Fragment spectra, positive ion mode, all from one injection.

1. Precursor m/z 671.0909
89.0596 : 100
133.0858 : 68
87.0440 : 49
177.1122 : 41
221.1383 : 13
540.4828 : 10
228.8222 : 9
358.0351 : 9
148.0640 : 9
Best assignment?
Low-mass fragments fit 89.0596 C4H9O2+, 87.0440 C4H7O2+. Possible markers: 89.0596 (polyethylene glycol unit). Eluted at 1.4 min. Collision energy 35.

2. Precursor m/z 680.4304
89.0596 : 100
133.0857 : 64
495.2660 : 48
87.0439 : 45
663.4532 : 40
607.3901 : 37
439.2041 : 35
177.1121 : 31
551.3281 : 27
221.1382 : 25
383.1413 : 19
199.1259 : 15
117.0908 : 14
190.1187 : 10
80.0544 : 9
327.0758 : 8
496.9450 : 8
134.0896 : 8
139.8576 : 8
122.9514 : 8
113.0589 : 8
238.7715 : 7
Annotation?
Low-mass fragments fit 117.0908 C6H13O2+, 89.0596 C4H9O2+, 87.0439 C4H7O2+. Possible markers: 89.0596 (polyethylene glycol unit). Eluted at 1.4 min. Collision energy 35.

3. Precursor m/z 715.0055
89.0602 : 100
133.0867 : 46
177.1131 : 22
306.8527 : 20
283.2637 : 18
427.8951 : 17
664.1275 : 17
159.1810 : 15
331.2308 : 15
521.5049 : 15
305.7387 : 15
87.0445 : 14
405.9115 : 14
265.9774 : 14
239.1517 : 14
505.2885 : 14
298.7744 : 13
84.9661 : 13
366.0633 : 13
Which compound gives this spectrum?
Low-mass fragments fit 89.0602 C4H9O2+, 87.0445 C4H7O2+. Possible markers: 89.0602 (polyethylene glycol unit). The spectrum may be mixed. Eluted at 1.4 min. Collision energy 35.

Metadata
Source: Homo sapiens
Acquired on: Obitrap ID-X Tribrid
Study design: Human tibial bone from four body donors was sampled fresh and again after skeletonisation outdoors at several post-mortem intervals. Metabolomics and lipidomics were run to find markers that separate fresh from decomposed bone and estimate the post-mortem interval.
Sample metadata: decomposition stage: Fresh; time: 2-10 days (fresh, pre-placement); clinical group: deceased body donor; material: tibial bone; method: reversed-phase C18, positive ESI, lipidomics
Title: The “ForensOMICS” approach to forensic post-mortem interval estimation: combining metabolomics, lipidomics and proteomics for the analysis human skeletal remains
